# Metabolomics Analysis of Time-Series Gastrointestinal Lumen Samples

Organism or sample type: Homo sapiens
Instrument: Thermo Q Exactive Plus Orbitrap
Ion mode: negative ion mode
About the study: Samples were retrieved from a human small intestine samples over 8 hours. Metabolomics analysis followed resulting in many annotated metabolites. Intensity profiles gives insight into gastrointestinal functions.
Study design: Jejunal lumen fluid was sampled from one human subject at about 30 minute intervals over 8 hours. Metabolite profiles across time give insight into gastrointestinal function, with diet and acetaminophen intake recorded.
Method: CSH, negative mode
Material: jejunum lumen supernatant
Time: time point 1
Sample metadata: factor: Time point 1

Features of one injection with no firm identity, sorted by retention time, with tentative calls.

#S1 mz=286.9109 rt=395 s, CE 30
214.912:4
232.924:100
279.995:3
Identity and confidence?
Likely inorganic or metal-containing ion. This scan alone may not settle the call. (p = 0.77)

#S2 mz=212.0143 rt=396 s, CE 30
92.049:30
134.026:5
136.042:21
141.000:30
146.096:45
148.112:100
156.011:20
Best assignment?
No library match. No confident formula. The spectrum may be mixed.

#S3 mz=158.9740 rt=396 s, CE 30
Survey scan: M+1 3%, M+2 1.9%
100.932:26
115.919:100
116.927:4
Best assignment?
Likely inorganic or metal-containing ion. (p = 0.80)

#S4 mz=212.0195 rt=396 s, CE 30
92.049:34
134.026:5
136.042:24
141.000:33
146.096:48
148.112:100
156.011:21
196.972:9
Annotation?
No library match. No confident formula. The spectrum may be mixed.

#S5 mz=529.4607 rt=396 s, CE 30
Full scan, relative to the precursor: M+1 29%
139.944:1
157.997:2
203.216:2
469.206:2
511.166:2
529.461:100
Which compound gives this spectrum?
Tentative composition C35H61O3-. This scan alone may not settle the call.

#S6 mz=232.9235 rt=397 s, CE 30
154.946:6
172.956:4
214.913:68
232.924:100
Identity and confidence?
Likely inorganic or metal-containing ion. (p = 0.80)

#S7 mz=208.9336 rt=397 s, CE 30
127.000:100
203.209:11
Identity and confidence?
Tentative composition C7H4Cl3O-. This scan alone may not settle the call. Some main peaks are unassigned, so the spectrum may be mixed.

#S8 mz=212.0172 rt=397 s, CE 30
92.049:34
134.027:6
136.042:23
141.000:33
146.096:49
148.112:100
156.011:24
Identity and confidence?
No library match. No confident formula. The spectrum may be mixed.

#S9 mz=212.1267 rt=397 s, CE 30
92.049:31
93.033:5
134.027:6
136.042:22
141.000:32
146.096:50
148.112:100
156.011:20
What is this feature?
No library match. No confident formula. The spectrum may be mixed.

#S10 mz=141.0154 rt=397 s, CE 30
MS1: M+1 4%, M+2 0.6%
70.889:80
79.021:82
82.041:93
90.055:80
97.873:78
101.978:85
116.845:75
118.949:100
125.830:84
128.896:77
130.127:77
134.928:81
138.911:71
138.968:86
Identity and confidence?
Likely inorganic or metal-containing ion. (p = 0.65)

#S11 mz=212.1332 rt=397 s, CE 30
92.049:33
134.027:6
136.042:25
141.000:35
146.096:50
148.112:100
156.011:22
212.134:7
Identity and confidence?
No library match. No confident formula. The spectrum may be mixed.

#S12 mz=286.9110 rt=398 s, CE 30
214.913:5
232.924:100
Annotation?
Likely inorganic or metal-containing ion. (p = 0.65)

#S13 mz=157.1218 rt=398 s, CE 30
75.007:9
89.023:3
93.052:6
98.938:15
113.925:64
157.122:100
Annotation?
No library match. No confident formula.

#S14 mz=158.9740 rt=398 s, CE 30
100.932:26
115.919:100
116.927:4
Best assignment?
Likely inorganic or metal-containing ion. (p = 0.80)

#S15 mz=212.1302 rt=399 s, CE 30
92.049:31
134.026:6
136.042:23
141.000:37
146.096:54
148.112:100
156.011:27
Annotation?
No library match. No confident formula. Losses from the precursor: CH2O2 + H2O to 148.112. The spectrum may be mixed.

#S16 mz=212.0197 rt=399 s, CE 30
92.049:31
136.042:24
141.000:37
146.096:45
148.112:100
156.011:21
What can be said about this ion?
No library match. No confident formula. The spectrum may be mixed.

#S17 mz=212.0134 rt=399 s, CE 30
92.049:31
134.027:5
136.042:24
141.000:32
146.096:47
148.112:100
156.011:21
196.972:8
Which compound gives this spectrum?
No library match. No confident formula. The spectrum may be mixed.

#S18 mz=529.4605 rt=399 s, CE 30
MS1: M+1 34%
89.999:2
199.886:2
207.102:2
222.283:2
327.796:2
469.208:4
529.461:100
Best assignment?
Tentative composition C35H61O3-. This scan alone may not settle the call.

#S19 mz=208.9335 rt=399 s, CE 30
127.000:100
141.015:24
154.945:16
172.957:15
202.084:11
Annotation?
Tentative composition C7H4Cl3O-. This scan alone may not settle the call. Some main peaks are unassigned, so the spectrum may be mixed.

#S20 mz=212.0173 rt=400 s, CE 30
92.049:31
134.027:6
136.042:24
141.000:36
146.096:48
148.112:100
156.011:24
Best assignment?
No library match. No confident formula. The spectrum may be mixed.

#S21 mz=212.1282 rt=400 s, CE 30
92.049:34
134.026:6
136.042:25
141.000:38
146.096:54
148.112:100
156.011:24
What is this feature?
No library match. No confident formula. The spectrum may be mixed.

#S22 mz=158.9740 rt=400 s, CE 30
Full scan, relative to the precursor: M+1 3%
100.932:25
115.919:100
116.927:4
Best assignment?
Likely inorganic or metal-containing ion. (p = 0.80)

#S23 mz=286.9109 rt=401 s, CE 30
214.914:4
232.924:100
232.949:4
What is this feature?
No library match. Ranked ion formulas (unconfirmed): C10H5BrClO3- (54% of fragment height).

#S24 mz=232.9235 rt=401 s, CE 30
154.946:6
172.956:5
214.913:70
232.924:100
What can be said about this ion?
Likely inorganic or metal-containing ion. (p = 0.80)

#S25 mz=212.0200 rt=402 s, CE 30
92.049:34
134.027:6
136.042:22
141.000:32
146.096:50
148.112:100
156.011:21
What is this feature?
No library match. No confident formula. The spectrum may be mixed.

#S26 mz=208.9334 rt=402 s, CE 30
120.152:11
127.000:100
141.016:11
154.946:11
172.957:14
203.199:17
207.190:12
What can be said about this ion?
Probably not a sample metabolite as such: magnesium adduct ion, MgC3H2O7Cl-. (p = 0.50)

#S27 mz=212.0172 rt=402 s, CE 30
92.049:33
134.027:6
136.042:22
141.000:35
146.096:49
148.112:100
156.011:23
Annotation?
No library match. No confident formula. The spectrum may be mixed.

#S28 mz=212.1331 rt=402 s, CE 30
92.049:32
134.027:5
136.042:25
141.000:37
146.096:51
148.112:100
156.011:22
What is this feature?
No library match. No confident formula. The spectrum may be mixed.

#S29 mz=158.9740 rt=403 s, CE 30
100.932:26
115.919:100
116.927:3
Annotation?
Likely inorganic or metal-containing ion. (p = 0.80)
